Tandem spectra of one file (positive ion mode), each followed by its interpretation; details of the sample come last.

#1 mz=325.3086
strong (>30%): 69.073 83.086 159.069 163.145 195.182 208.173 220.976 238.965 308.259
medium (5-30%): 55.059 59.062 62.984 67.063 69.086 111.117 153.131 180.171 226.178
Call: Tentative composition C21H41O2+. A better scan would help confirm this. Observed at 219 s.

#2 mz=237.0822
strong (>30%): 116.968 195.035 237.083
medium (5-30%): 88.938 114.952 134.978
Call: Likely calcium adduct ion: CaC8H21O3S+. Observed at 503 s.

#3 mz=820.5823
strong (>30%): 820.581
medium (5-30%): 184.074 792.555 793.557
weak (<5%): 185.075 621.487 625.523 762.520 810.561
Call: Tentative composition C47H83NO8P+. A better scan would help confirm this. Observed at 343 s.
Peak formulas, by exact mass: m/z 820.581 C47H83NO8P+ (precursor); m/z 793.557 C45H80NO8P+•; m/z 792.555 C45H79NO8P+ (loss of C2H4); m/z 762.520 C44H75O8P+•; m/z 184.074 C5H15NO4P+

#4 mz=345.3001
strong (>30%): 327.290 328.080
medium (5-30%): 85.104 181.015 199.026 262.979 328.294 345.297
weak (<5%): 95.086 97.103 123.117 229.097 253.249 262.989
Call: Tentative composition C20H41O4+. Much of the strong signal is not assigned to this ion. Observed at 189 s.

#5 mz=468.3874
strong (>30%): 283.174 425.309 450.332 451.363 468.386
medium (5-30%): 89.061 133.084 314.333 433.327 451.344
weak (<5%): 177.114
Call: Tentative composition C24H54NO7+. Observed at 181 s.

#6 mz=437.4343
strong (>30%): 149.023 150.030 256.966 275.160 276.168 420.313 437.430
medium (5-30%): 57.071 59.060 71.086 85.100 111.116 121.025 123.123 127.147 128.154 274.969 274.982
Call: Small ions: 127.147 C9H19+, 71.086 C5H11+, 59.060 C2H7N2+, 57.071 C4H9+. Formula: undetermined. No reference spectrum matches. Observed at 301 s.

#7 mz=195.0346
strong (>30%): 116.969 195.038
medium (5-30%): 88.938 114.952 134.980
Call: Reads as inorganic or metal-containing ion. Observed at 444 s.

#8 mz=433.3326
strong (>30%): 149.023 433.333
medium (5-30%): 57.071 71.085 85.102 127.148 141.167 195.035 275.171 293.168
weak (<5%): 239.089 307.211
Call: Ion C27H45O4+, likely [M+H]+ of C27H44O4; structure open. A better scan would help confirm this. Observed at 314 s.
Peak formulas, by exact mass: m/z 433.333 C27H45O4+ (precursor); m/z 149.023 C8H5O3+; m/z 127.148 C9H19+; m/z 85.102 C6H13+; m/z 71.085 C5H11+

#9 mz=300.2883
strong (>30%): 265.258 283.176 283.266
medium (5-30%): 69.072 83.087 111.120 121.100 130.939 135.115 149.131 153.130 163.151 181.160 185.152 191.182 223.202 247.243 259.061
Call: Composition C18H38NO2+; not identified further. A better scan would help confirm this. Much of the strong signal is not assigned to this ion. Observed at 206 s.

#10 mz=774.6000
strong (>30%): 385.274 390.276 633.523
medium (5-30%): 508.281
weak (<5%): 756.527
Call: Tentative composition C43H85NO8P+. Class: Glycerophospholipids. Observed at 400 s.
Peak formulas, by exact mass: m/z 633.523 C36H74O6P+; m/z 390.276 C20H41NO4P+

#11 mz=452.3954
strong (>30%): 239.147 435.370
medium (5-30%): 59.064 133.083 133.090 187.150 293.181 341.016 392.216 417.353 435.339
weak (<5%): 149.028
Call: Tentative composition C24H54NO6+. A better scan would help confirm this. Observed at 165 s.

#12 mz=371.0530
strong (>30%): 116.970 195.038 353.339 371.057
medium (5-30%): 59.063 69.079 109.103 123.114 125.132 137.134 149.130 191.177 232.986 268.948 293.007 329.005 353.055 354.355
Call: Tentative composition C22H11O6+. Possibly formed in the source. Much of the strong signal is not assigned to this ion. Observed at 169 s.

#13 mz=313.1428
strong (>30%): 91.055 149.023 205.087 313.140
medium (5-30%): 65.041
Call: [M+H]+ of C19H20O4; probably Benzyl butyl phthalate, CCCCOC(=O)c1ccccc1C(=O)OCc1ccccc1 or a near isomer. Class: Benzene and substituted derivatives. Observed at 273 s.
Possible structures for C19H20O4 [M+H]+ (probability): Benzyl butyl phthalate, CCCCOC(=O)c1ccccc1C(=O)OCc1ccccc1 0.45; other 0.55
Peak formulas, by exact mass: m/z 205.087 C12H13O3+; m/z 149.023 C8H5O3+; m/z 91.055 C7H7+

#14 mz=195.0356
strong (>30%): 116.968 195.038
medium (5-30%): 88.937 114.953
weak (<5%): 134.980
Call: Reads as inorganic or metal-containing ion. Observed at 429 s.

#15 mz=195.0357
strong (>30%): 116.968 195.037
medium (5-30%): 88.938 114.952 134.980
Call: Reads as inorganic or metal-containing ion. Observed at 165 s.

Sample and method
Organism or sample type: Mus musculus
Genotype: db/db diabetic
Health: diabetic
Material: Kidney
Method: positive ion mode
Dataset: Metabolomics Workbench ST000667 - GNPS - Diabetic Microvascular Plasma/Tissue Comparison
